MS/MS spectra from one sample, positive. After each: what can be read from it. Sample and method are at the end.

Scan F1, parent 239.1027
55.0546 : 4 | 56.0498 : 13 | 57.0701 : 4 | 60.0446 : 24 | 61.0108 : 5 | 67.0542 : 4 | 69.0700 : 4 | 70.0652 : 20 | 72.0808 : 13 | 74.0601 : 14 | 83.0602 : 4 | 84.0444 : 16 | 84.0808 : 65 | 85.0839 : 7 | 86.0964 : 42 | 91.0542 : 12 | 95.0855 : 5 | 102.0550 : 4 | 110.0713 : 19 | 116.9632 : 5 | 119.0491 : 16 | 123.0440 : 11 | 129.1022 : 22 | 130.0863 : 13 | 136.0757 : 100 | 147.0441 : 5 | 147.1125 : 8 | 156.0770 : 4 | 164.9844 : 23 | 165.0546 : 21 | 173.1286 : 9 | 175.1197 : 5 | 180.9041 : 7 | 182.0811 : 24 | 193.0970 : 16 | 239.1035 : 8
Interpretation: Likely Gly-Tyr, NCC(=O)NC(Cc1ccc(O)cc1)C(=O)O or a close isomer (C11H14N2O4, [M+H]+). Likely class: Carboxylic acids and derivatives. tR 24 s.
Structure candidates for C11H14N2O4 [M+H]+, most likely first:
  Gly-Tyr, NCC(=O)NC(Cc1ccc(O)cc1)C(=O)O (82%)
  not listed (18%)
Annotated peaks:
  56.0498 C3H6N+ (loss of C8H9NO4)
  57.0701 C4H9+ (loss of C7H6N2O4)
  60.0446 C2H6NO+ (loss of C9H9NO3)
  67.0542 C5H7+ (loss of C6H8N2O4)
  69.0700 C5H9+ (loss of C6H6N2O4)
  70.0652 C4H8N+ (loss of C7H7NO4)
  72.0808 C4H10N+ (loss of C7H5NO4)
  74.0601 C3H8NO+ (loss of C8H7NO3)
  83.0602 C4H7N2+ (loss of C7H8O4)
  84.0444 C4H6NO+ (loss of C7H9NO3)
  84.0808 C5H10N+ (loss of C6H5NO4)
  86.0964 C5H12N+ (loss of C6H3NO4)
  91.0542 C7H7+ (loss of C4H8N2O4)
  95.0855 C7H11+ (loss of C4H4N2O4)
  102.0550 C4H8NO2+ (loss of C7H7NO2)
  119.0491 C8H7O+ (loss of C3H8N2O3)
  123.0440 C7H7O2+ (loss of C4H8N2O2)
  130.0863 C6H12NO2+ (loss of C5H3NO2)
  136.0757 C8H10NO+ (loss of C3H5NO3)
  147.0441 C9H7O2+ (loss of C2H8N2O2)
  165.0546 C9H9O3+ (loss of C2H6N2O)
  182.0811 C9H12NO3+ (loss of C2H3NO)
  193.0970 C10H13N2O2+ (loss of CH2O2)
  239.1035 C11H15N2O4+ (precursor)

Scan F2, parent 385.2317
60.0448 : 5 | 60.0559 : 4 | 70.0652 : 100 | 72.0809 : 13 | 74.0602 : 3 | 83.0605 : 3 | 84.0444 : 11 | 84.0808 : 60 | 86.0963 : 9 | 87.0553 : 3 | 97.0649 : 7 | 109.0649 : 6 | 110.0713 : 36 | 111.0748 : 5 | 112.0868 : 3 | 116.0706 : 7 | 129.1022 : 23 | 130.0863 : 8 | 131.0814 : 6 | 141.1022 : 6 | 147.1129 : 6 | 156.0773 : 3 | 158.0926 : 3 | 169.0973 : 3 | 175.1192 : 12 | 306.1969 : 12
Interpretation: Fragments with one fitting formula: 147.1129 C6H15N2O2+, 141.1022 C7H13N2O+, 131.0814 C5H11N2O2+, 130.0863 C6H12NO2+, 129.1022 C6H13N2O+, 116.0706 C5H10NO2+, 110.0713 C5H8N3+, 109.0649 C7H9O+, 97.0649 C6H9O+, 86.0963 C5H12N+, 84.0808 C5H10N+, 84.0444 C4H6NO+, 72.0809 C4H10N+, 70.0652 C4H8N+, 60.0448 C2H6NO+. No formula scored well. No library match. tR 31 s.

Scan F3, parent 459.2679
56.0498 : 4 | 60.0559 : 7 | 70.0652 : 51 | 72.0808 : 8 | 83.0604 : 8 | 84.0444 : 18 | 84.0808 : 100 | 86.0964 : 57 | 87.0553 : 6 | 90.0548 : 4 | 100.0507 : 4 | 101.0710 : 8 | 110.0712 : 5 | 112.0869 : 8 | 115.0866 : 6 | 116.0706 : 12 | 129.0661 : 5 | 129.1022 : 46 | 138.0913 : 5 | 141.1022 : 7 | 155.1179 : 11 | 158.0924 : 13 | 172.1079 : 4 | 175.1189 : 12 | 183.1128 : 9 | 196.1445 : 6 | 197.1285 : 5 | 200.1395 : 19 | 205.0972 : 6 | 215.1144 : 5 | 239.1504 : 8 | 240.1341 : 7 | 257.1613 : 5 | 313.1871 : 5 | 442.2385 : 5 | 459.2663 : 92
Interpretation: C18H35N8O6+; most likely C18H34N8O6 as [M+H]+. No structure assigned. Likely class: Polypeptides. A better scan would help confirm this. tR 33 s.
Structure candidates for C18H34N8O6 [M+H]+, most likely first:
  CC(C)CC(NC(=O)C(N)CC(N)=O)C(=O)NCC(=O)NC(CCCNC(=N)N)C(=O)O (in silico) (10%)
  not listed (90%)
Annotated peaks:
  56.0498 C3H6N+
  70.0652 C4H8N+
  72.0808 C4H10N+
  83.0604 C4H7N2+
  84.0444 C4H6NO+
  84.0808 C5H10N+
  86.0964 C5H12N+
  87.0553 C3H7N2O+
  90.0548 C3H8NO2+
  100.0507 C3H6N3O+
  101.0710 C4H9N2O+
  110.0712 C5H8N3+
  112.0869 C5H10N3+
  115.0866 C5H11N2O+
  116.0706 C5H10NO2+
  129.0661 C5H9N2O2+
  129.1022 C6H13N2O+
  138.0913 C8H12NO+
  141.1022 C7H13N2O+
  155.1179 C8H15N2O+
  158.0924 C6H12N3O2+
  172.1079 C7H14N3O2+
  175.1189 C6H15N4O2+
  183.1128 C9H15N2O2+
  196.1445 C10H18N3O+
  197.1285 C10H17N2O2+
  200.1395 C9H18N3O2+
  205.0972 C11H13N2O2+
  215.1144 C8H15N4O3+
  239.1504 C11H19N4O2+
  240.1341 C11H18N3O3+
  257.1613 C11H21N4O3+
  459.2663 C18H35N8O6+ (precursor)

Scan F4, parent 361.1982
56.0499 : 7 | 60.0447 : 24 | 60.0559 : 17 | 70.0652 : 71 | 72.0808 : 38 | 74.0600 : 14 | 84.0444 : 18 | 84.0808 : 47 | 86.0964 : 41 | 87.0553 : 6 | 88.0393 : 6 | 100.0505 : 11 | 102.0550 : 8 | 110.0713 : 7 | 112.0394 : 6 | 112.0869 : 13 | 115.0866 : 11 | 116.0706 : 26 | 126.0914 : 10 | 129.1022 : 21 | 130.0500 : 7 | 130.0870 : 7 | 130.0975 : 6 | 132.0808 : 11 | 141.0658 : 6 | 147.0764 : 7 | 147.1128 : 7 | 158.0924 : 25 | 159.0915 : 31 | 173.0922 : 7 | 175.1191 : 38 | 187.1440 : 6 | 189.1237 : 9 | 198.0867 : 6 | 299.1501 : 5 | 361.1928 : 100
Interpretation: Tentative formulas, best first: C17H25N6O3+ (score 0.65, explains 100%). If right, neutral C17H24N6O3, [M+H]+. If C17H25N6O3+: peaks explained: 299.1501 C16H19N4O2+, 198.0867 C8H12N3O3+, 189.1237 C8H17N2O3+, 187.1440 C9H19N2O2+, 175.1191 C6H15N4O2+, 173.0922 C7H13N2O3+, 159.0915 C10H11N2+, 158.0924 C6H12N3O2+, 147.1128 C6H15N2O2+, 147.0764 C5H11N2O3+, 141.0658 C6H9N2O2+, 132.0808 C9H10N+, 130.0975 C5H12N3O+, 130.0870 C6H12NO2+, 130.0500 C5H8NO3+, 129.1022 C6H13N2O+, 126.0914 C7H12NO+, 116.0706 C5H10NO2+, 115.0866 C5H11N2O+, 112.0869 C5H10N3+, 112.0394 C5H6NO2+, 110.0713 C5H8N3+, 102.0550 C4H8NO2+, 100.0505 C3H6N3O+, 88.0393 C3H6NO2+, 87.0553 C3H7N2O+, 86.0964 C5H12N+, 84.0808 C5H10N+, 84.0444 C4H6NO+, 74.0600 C3H8NO+, 72.0808 C4H10N+, 70.0652 C4H8N+, 60.0447 C2H6NO+, 56.0499 C3H6N+. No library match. tR 38 s.

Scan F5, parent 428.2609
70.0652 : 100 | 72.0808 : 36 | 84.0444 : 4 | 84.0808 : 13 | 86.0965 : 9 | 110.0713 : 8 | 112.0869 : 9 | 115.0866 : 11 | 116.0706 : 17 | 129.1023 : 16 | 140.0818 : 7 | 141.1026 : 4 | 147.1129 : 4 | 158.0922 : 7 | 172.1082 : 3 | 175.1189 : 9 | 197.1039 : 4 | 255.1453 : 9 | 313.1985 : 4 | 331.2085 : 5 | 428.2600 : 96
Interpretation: C18H34N7O5+; most likely C18H33N7O5 as [M+H]+. No structure assigned. tR 39 s.
Structure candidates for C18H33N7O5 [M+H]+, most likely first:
  CC(C)C(N)C(=O)NCC(=O)NC(CCCNC(=N)N)C(=O)N1CCCC1C(=O)O (in silico) (10%)
  not listed (90%)
Annotated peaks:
  70.0652 C4H8N+
  72.0808 C4H10N+
  84.0808 C5H10N+
  86.0965 C5H12N+
  110.0713 C5H8N3+
  112.0869 C5H10N3+
  115.0866 C5H11N2O+
  116.0706 C5H10NO2+
  129.1023 C6H13N2O+
  140.0818 C6H10N3O+
  158.0922 C6H12N3O2+
  175.1189 C6H15N4O2+
  197.1039 C8H13N4O2+
  255.1453 C11H19N4O3+ (loss of C7H15N3O2)
  313.1985 C13H25N6O3+ (loss of C5H9NO2)
  331.2085 C13H27N6O4+ (loss of C5H7NO)
  428.2600 C18H34N7O5+ (precursor)

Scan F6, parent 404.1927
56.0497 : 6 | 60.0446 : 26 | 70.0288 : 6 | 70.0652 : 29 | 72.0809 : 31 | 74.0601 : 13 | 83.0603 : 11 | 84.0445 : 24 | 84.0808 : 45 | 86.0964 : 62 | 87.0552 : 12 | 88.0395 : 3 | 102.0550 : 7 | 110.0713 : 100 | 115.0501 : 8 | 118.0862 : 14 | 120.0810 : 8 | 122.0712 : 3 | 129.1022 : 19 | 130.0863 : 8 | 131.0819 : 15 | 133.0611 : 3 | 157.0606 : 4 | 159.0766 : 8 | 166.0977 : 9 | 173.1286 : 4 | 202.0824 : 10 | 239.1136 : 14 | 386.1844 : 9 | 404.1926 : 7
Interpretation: [M+H]+ of C19H25N5O5; a weak lead is CC(O)C(NC(=O)C(N)Cc1cnc[nH]1)C(=O)NC(Cc1ccccc1)C(=O)O or something close to it. Likely class: Polypeptides. tR 59 s.
Structure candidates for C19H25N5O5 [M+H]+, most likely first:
  CC(O)C(NC(=O)C(N)Cc1cnc[nH]1)C(=O)NC(Cc1ccccc1)C(=O)O (60%)
  not listed (40%)
Annotated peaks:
  56.0497 C3H6N+
  60.0446 C2H6NO+
  70.0288 C3H4NO+
  70.0652 C4H8N+
  72.0809 C4H10N+
  74.0601 C3H8NO+
  83.0603 C4H7N2+
  84.0445 C4H6NO+
  84.0808 C5H10N+
  86.0964 C5H12N+
  87.0552 C3H7N2O+
  102.0550 C4H8NO2+
  110.0713 C5H8N3+
  115.0501 C4H7N2O2+
  118.0862 C5H12NO2+
  120.0810 C8H10N+
  129.1022 C6H13N2O+
  130.0863 C6H12NO2+
  131.0819 C5H11N2O2+
  159.0766 C6H11N2O3+
  166.0977 C8H12N3O+
  202.0824 C7H12N3O4+
  239.1136 C10H15N4O3+ (loss of C9H11NO2)
  404.1926 C19H26N5O5+ (precursor)

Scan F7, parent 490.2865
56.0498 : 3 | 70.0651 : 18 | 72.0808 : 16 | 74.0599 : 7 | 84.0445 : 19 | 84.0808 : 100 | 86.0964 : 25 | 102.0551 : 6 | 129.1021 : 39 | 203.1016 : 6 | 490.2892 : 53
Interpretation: Best ion formula, uncertain: C21H40N5O8+. tR 76 s.
Annotated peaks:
  70.0651 C4H8N+
  72.0808 C4H10N+
  74.0599 C3H8NO+
  84.0445 C4H6NO+
  84.0808 C5H10N+
  86.0964 C5H12N+
  102.0551 C4H8NO2+
  129.1021 C6H13N2O+
  490.2892 C21H40N5O8+ (precursor)

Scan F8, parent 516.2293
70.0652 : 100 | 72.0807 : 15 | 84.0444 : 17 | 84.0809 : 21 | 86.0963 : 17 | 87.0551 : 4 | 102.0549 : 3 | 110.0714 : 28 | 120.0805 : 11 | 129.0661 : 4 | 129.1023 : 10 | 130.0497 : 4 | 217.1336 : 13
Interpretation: Fragments with one fitting formula: 129.1023 C6H13N2O+, 120.0805 C8H10N+, 110.0714 C5H8N3+, 86.0963 C5H12N+, 84.0809 C5H10N+, 84.0444 C4H6NO+, 72.0807 C4H10N+, 70.0652 C4H8N+. Tentative formulas, best first: C21H34N5O10+ (score 0.23, explains 95%). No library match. tR 86 s.

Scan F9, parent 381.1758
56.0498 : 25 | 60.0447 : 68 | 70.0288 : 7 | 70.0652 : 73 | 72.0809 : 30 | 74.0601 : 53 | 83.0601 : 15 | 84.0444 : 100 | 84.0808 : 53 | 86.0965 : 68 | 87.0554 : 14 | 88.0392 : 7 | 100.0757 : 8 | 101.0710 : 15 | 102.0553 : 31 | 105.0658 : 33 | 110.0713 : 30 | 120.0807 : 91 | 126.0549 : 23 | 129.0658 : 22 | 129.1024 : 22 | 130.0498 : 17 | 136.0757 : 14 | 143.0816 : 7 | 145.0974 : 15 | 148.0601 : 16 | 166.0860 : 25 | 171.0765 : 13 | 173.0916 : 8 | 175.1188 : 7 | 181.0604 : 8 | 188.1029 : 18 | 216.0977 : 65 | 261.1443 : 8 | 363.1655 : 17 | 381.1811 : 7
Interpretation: C17H25N4O6+; most likely C17H24N4O6 as [M+H]+. No structure assigned. tR 113 s.
Structure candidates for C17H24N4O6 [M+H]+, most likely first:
  Gln-Phe-Ser, NC(=O)CCC(N)C(=O)NC(Cc1ccccc1)C(=O)NC(CO)C(=O)O (9%)
  CC(NC(=O)CN)C(=O)NC(Cc1ccccc1)C(=O)NC(CO)C(=O)O (in silico) (4%)
  not listed (87%)
Annotated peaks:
  56.0498 C3H6N+
  60.0447 C2H6NO+
  70.0288 C3H4NO+
  70.0652 C4H8N+
  72.0809 C4H10N+
  74.0601 C3H8NO+
  83.0601 C4H7N2+
  84.0444 C4H6NO+
  84.0808 C5H10N+
  86.0965 C5H12N+
  87.0554 C3H7N2O+
  88.0392 C3H6NO2+
  100.0757 C5H10NO+
  101.0710 C4H9N2O+
  102.0553 C4H8NO2+
  105.0658 C3H9N2O2+
  110.0713 C5H8N3+
  120.0807 C8H10N+
  126.0549 C6H8NO2+
  129.0658 C5H9N2O2+
  129.1024 C6H13N2O+
  130.0498 C5H8NO3+
  136.0757 C8H10NO+
  143.0816 C6H11N2O2+
  145.0974 C6H13N2O2+
  148.0601 C5H10NO4+
  166.0860 C9H12NO2+
  171.0765 C7H11N2O3+
  173.0916 C7H13N2O3+
  175.1188 C6H15N4O2+
  181.0604 C8H9N2O3+
  188.1029 C7H14N3O3+ (loss of C10H11NO3)
  216.0977 C8H14N3O4+ (loss of C9H11NO2)
  261.1443 C11H21N2O5+ (loss of C6H4N2O)
  363.1655 C17H23N4O5+ (loss of H2O)
  381.1811 C17H25N4O6+ (precursor)

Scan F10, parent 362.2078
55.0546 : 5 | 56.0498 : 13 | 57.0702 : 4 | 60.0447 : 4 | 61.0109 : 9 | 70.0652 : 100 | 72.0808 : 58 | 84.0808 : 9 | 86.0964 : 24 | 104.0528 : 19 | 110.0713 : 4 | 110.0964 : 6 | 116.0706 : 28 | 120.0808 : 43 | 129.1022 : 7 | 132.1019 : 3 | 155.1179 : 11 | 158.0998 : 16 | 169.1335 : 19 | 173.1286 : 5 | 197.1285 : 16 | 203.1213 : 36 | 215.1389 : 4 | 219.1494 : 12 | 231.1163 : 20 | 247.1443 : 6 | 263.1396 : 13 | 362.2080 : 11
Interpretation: Fragments with one fitting formula: 173.1286 C8H17N2O2+, 169.1335 C9H17N2O+, 155.1179 C8H15N2O+, 129.1022 C6H13N2O+, 120.0808 C8H10N+, 116.0706 C5H10NO2+, 110.0964 C7H12N+, 86.0964 C5H12N+, 84.0808 C5H10N+, 72.0808 C4H10N+, 70.0652 C4H8N+, 56.0498 C3H6N+. Tentative formulas, best first: C19H28N3O4+ (score 0.10, explains 81%). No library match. tR 147 s.

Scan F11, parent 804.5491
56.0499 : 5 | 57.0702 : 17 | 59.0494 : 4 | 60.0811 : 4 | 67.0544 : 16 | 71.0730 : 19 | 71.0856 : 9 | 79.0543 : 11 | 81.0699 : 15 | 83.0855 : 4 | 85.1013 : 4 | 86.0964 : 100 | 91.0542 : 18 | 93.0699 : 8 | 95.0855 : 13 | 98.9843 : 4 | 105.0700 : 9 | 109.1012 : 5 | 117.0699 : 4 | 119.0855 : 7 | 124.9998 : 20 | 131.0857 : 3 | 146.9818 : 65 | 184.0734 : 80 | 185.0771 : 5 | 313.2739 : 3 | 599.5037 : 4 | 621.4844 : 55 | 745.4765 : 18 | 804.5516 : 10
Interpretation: C44H80NNaO8P+; most likely C44H80NO8P as [M+Na]+. No structure assigned. Likely class: Glycerophospholipids. tR 200 s.
Annotated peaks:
  56.0499 C3H6N+
  57.0702 C4H9+
  60.0811 C3H10N+
  67.0544 C5H7+
  71.0856 C5H11+
  79.0543 C6H7+
  81.0699 C6H9+
  83.0855 C6H11+
  85.1013 C6H13+
  86.0964 C5H12N+
  91.0542 C7H7+
  93.0699 C7H9+
  95.0855 C7H11+
  105.0700 C8H9+
  109.1012 C8H13+
  117.0699 C9H9+
  119.0855 C9H11+
  146.9818 C2H5NaO4P+
  745.4765 C41H71NaO8P+ (loss of C3H9N)
  804.5516 C44H80NNaO8P+ (precursor)

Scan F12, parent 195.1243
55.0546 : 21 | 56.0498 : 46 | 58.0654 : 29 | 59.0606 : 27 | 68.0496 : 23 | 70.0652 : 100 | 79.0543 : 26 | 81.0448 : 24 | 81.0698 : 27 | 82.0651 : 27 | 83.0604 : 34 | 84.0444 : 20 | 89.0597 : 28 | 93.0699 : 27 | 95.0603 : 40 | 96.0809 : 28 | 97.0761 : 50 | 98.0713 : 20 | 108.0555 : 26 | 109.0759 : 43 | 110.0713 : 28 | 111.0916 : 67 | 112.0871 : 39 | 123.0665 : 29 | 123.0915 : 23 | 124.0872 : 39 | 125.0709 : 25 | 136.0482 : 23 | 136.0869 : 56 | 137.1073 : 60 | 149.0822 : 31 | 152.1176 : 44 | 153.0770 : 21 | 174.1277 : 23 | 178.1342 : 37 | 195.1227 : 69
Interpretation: Best ion formula, uncertain: C9H15N4O+. This ion alone may not settle the call. tR 314 s.
Annotated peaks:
  55.0546 C4H7+ (loss of C5H8N4O)
  56.0498 C3H6N+ (loss of C6H9N3O)
  58.0654 C3H8N+ (loss of C6H7N3O)
  59.0606 C2H7N2+ (loss of C7H8N2O)
  68.0496 C4H6N+ (loss of C5H9N3O)
  70.0652 C4H8N+ (loss of C5H7N3O)
  79.0543 C6H7+ (loss of C3H8N4O)
  81.0448 C4H5N2+ (loss of C5H10N2O)
  81.0698 C6H9+ (loss of C3H6N4O)
  82.0651 C5H8N+ (loss of C4H7N3O)
  83.0604 C4H7N2+ (loss of C5H8N2O)
  84.0444 C4H6NO+ (loss of C5H9N3)
  93.0699 C7H9+ (loss of C2H6N4O)
  95.0603 C5H7N2+ (loss of C4H8N2O)
  96.0809 C6H10N+ (loss of C3H5N3O)
  97.0761 C5H9N2+ (loss of C4H6N2O)
  98.0713 C4H8N3+ (loss of C5H7NO)
  108.0555 C5H6N3+ (loss of C4H9NO)
  109.0759 C6H9N2+ (loss of C3H6N2O)
  110.0713 C5H8N3+ (loss of C4H7NO)
  111.0916 C6H11N2+ (loss of C3H4N2O)
  112.0871 C5H10N3+ (loss of C4H5NO)
  123.0665 C5H7N4+ (loss of C4H8O)
  123.0915 C7H11N2+ (loss of C2H4N2O)
  124.0872 C6H10N3+ (loss of C3H5NO)
  125.0709 C6H9N2O+ (loss of C3H6N2)
  136.0869 C7H10N3+ (loss of C2H5NO)
  137.1073 C8H13N2+ (loss of CH2N2O)
  149.0822 C7H9N4+ (loss of C2H6O)
  152.1176 C8H14N3+ (loss of HNCO)
  153.0770 C6H9N4O+ (loss of C3H6)
  195.1227 C9H15N4O+ (precursor)

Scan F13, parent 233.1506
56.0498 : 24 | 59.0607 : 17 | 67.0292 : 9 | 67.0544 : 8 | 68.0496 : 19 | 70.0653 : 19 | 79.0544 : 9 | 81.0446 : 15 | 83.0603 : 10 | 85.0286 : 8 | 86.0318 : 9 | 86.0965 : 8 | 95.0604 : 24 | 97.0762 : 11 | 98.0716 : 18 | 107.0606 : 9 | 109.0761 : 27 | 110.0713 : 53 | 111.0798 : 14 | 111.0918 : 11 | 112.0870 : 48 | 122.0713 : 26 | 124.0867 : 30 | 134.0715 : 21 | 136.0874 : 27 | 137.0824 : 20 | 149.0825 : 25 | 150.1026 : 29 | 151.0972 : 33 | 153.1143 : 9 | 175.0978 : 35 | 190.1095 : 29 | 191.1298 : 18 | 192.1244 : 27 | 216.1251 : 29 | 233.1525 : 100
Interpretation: Precursor loses NH3 to 216.1251. Tentative formulas, best first: C11H17N6+ (score 0.75, explains 100%). If C11H17N6+: peaks explained: 216.1251 C11H14N5+, 192.1244 C9H14N5+, 191.1298 C10H15N4+, 190.1095 C9H12N5+, 175.0978 C9H11N4+, 153.1143 C7H13N4+, 151.0972 C7H11N4+, 150.1026 C8H12N3+, 149.0825 C7H9N4+, 137.0824 C6H9N4+, 136.0874 C7H10N3+, 134.0715 C7H8N3+, 124.0867 C6H10N3+, 122.0713 C6H8N3+, 112.0870 C5H10N3+, 111.0918 C6H11N2+, 110.0713 C5H8N3+, 109.0761 C6H9N2+, 107.0606 C6H7N2+, 98.0716 C4H8N3+, 97.0762 C5H9N2+, 95.0604 C5H7N2+, 86.0965 C5H12N+, 83.0603 C4H7N2+, 81.0446 C4H5N2+, 79.0544 C6H7+, 70.0653 C4H8N+, 68.0496 C4H6N+, 67.0544 C5H7+, 67.0292 C3H3N2+, 59.0607 C2H7N2+, 56.0498 C3H6N+. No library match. tR 324 s.

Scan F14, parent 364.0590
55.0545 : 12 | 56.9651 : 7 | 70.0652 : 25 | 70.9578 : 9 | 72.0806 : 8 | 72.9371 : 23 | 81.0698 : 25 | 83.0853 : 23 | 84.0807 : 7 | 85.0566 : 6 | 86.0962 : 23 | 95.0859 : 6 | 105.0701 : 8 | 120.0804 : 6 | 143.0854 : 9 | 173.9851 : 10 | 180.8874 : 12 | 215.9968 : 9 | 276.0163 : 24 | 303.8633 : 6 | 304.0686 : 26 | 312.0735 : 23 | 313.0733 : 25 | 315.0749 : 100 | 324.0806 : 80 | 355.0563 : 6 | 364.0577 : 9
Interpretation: Fragments with one fitting formula: 143.0854 C11H11+, 120.0804 C8H10N+, 105.0701 C8H9+, 95.0859 C7H11+, 86.0962 C5H12N+, 84.0807 C5H10N+, 83.0853 C6H11+, 81.0698 C6H9+, 72.0806 C4H10N+, 70.0652 C4H8N+, 55.0545 C4H7+. No formula scored well. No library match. tR 356 s.

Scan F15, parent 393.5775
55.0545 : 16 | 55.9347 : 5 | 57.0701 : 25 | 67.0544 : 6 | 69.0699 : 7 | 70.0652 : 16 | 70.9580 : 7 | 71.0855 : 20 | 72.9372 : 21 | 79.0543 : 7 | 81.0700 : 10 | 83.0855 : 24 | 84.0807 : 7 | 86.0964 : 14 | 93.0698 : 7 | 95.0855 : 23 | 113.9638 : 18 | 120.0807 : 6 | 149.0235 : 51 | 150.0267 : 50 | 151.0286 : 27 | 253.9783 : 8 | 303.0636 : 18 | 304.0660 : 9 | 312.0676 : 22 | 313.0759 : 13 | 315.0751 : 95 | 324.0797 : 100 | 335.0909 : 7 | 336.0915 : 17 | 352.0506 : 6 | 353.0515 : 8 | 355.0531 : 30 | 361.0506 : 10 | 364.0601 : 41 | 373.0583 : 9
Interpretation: Fragments with one fitting formula: 120.0807 C8H10N+, 95.0855 C7H11+, 93.0698 C7H9+, 86.0964 C5H12N+, 84.0807 C5H10N+, 83.0855 C6H11+, 81.0700 C6H9+, 79.0543 C6H7+, 71.0855 C5H11+, 70.0652 C4H8N+, 69.0699 C5H9+, 67.0544 C5H7+, 57.0701 C4H9+, 55.0545 C4H7+. No formula scored well. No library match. tR 359 s.

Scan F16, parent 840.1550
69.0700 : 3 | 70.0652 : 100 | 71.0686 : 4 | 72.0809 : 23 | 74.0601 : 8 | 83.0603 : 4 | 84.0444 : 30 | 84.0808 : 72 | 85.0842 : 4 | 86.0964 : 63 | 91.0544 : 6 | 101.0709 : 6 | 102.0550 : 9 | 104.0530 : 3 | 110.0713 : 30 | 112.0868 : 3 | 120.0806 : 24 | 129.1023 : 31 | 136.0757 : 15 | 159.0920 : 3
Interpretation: Fragments with one fitting formula: 136.0757 C8H10NO+, 129.1023 C6H13N2O+, 120.0806 C8H10N+, 110.0713 C5H8N3+, 102.0550 C4H8NO2+, 101.0709 C4H9N2O+, 91.0544 C7H7+, 86.0964 C5H12N+, 84.0808 C5H10N+, 84.0444 C4H6NO+, 74.0601 C3H8NO+, 72.0809 C4H10N+, 70.0652 C4H8N+. No formula scored well. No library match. tR 363 s.

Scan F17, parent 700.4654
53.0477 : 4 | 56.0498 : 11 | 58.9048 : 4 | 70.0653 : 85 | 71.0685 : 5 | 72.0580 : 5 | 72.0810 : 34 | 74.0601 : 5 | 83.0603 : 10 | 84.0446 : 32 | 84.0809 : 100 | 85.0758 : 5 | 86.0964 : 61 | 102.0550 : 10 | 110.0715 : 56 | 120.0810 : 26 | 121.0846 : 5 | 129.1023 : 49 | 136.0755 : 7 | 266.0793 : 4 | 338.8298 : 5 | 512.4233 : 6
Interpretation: Fragments with one fitting formula: 136.0755 C8H10NO+, 129.1023 C6H13N2O+, 120.0810 C8H10N+, 110.0715 C5H8N3+, 102.0550 C4H8NO2+, 86.0964 C5H12N+, 84.0809 C5H10N+, 84.0446 C4H6NO+, 83.0603 C4H7N2+, 72.0810 C4H10N+, 70.0653 C4H8N+, 56.0498 C3H6N+. No formula scored well. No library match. tR 374 s.

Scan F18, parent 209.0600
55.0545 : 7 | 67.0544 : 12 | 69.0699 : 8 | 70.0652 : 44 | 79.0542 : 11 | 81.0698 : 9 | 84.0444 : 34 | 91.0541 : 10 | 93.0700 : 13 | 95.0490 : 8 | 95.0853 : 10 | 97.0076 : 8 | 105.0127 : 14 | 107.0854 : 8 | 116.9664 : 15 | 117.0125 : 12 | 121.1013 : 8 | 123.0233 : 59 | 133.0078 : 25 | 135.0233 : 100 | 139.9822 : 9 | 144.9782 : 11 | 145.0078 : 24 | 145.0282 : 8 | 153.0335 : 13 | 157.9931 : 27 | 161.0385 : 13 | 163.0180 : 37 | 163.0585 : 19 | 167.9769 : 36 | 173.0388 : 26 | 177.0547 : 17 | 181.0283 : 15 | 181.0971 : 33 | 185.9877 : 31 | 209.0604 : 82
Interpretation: Precursor loses C2H4 to 181.0283, 2 H2O to 173.0388, C2H6O to 163.0180. Fragments with one fitting formula: 84.0444 C4H6NO+, 70.0652 C4H8N+, 69.0699 C5H9+, 67.0544 C5H7+, 55.0545 C4H7+. No formula scored well. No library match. tR 399 s.

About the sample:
Organism or sample type: Mus musculus
Acquired on: Q Exactive
Run details: time: 89 days post infection; treatment: Trypanosoma cruzi infection; method: reverse phase C8, positive ESI, Q Exactive Plus, ddMS2; setting: 7.5 cm from anus; health: Chagas disease; material: large intestine tissue
Data set: Mice GIMap Large-Intestine Positive
